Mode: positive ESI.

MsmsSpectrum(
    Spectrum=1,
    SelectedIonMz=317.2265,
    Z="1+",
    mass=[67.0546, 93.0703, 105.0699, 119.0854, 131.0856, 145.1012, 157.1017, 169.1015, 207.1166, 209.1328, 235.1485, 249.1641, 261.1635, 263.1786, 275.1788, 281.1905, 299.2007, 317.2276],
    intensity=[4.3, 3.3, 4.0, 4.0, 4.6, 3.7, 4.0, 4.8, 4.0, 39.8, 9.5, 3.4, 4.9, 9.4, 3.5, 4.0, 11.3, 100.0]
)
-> Best ion formula, uncertain: C24H29+. It comes off at 4.5 min.
Assigned peaks: 67.0546 C5H7+ | 93.0703 C7H9+ | 105.0699 C8H9+ | 119.0854 C9H11+ | 131.0856 C10H11+ | 145.1012 C11H13+ | 157.1017 C12H13+ | 169.1015 C13H13+ | 207.1166 C16H15+ | 209.1328 C16H17+ | 235.1485 C18H19+ (loss of C6H10) | 249.1641 C19H21+ (loss of C5H8) | 261.1635 C20H21+ (loss of C4H8) | 263.1786 C20H23+ (loss of C4H6) | 275.1788 C21H23+ (loss of C3H6) | 317.2276 C24H29+ precursor

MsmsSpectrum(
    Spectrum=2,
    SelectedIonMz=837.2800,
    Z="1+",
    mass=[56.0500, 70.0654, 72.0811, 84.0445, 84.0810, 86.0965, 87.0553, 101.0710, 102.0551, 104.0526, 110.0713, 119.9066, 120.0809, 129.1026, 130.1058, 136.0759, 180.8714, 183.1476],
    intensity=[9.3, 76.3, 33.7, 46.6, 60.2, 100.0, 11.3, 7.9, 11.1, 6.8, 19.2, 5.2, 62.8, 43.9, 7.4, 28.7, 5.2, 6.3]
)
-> Fragments with one fitting formula: 136.0759 C8H10NO+, 120.0809 C8H10N+, 110.0713 C5H8N3+, 102.0551 C4H8NO2+, 101.0710 C4H9N2O+, 87.0553 C3H7N2O+, 86.0965 C5H12N+, 84.0810 C5H10N+, 84.0445 C4H6NO+, 72.0811 C4H10N+, 70.0654 C4H8N+, 56.0500 C3H6N+. Possible markers: 136.0759 (tyrosine immonium), 120.0809 (phenylalanine immonium), 110.0713 (histidine immonium). No confident formula. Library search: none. It comes off at 4.3 min.

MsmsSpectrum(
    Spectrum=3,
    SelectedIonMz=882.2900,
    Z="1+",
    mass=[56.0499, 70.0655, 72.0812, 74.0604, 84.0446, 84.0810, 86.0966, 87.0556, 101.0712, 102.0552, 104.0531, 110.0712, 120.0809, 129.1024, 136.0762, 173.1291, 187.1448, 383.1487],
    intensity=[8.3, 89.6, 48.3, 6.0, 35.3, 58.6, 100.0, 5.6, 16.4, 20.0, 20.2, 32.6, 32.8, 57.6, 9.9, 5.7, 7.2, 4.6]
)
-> Fragments with one fitting formula: 136.0762 C8H10NO+, 120.0809 C8H10N+, 110.0712 C5H8N3+, 102.0552 C4H8NO2+, 101.0712 C4H9N2O+, 87.0556 C3H7N2O+, 86.0966 C5H12N+, 84.0810 C5H10N+, 84.0446 C4H6NO+, 74.0604 C3H8NO+, 72.0812 C4H10N+, 70.0655 C4H8N+, 56.0499 C3H6N+. Possible markers: 120.0809 (phenylalanine immonium), 110.0712 (histidine immonium), 86.0966 (leucine or isoleucine immonium). No confident formula. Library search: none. It comes off at 4.1 min.

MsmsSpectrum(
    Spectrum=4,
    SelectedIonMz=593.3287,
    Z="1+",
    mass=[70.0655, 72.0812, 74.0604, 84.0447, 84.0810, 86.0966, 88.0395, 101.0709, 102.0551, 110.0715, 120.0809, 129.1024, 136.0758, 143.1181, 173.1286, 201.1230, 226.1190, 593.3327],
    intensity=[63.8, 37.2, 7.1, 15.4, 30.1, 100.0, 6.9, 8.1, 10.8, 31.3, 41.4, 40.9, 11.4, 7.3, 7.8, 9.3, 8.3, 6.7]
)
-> Best ion formula, uncertain: C28H45N6O8+. This ion alone may not settle the call. It comes off at 3.0 min.
Assigned peaks: 70.0655 C4H8N+ | 72.0812 C4H10N+ | 74.0604 C3H8NO+ | 84.0447 C4H6NO+ | 84.0810 C5H10N+ | 86.0966 C5H12N+ | 88.0395 C3H6NO2+ | 101.0709 C4H9N2O+ | 102.0551 C4H8NO2+ | 110.0715 C5H8N3+ | 120.0809 C8H10N+ | 136.0758 C8H10NO+ | 143.1181 C7H15N2O+ | 173.1286 C8H17N2O2+ | 201.1230 C9H17N2O3+ | 226.1190 C10H16N3O3+ | 593.3327 C28H45N6O8+ precursor

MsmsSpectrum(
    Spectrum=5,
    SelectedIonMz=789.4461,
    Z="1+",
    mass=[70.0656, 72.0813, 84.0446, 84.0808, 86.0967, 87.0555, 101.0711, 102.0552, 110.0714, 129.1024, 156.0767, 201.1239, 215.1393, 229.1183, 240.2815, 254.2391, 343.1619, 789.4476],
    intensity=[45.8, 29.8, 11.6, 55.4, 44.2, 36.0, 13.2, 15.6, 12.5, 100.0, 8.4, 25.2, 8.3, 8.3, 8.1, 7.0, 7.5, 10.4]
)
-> Fragments with one fitting formula: 156.0767 C6H10N3O2+, 110.0714 C5H8N3+, 102.0552 C4H8NO2+, 101.0711 C4H9N2O+, 87.0555 C3H7N2O+, 86.0967 C5H12N+, 84.0808 C5H10N+, 84.0446 C4H6NO+, 72.0813 C4H10N+, 70.0656 C4H8N+. Possible markers: 86.0967 (leucine or isoleucine immonium), 84.0808 (lysine or pipecolate immonium), 70.0656 (proline immonium). No confident formula. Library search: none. It comes off at 2.4 min.

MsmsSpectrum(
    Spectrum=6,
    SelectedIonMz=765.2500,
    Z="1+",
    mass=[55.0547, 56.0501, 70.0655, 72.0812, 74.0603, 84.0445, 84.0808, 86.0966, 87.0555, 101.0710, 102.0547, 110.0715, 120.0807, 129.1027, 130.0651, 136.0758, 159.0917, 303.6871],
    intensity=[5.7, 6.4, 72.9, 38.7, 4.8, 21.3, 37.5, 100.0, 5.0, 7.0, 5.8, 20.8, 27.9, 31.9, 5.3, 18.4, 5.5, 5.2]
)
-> Fragments with one fitting formula: 159.0917 C10H11N2+, 136.0758 C8H10NO+, 130.0651 C9H8N+, 120.0807 C8H10N+, 110.0715 C5H8N3+, 102.0547 C4H8NO2+, 101.0710 C4H9N2O+, 87.0555 C3H7N2O+, 86.0966 C5H12N+, 84.0808 C5H10N+, 84.0445 C4H6NO+, 72.0812 C4H10N+, 70.0655 C4H8N+, 56.0501 C3H6N+, 55.0547 C4H7+. Possible markers: 136.0758 (tyrosine immonium), 120.0807 (phenylalanine immonium), 110.0715 (histidine immonium). No confident formula. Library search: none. It comes off at 4.1 min.

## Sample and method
Species: Mus musculus
Acquired on: Q Exactive
Extract: methanol-water (1:1)
Method: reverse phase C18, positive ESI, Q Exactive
Material: jejunum
Study: ABX 3D Mouse Plates 1-16
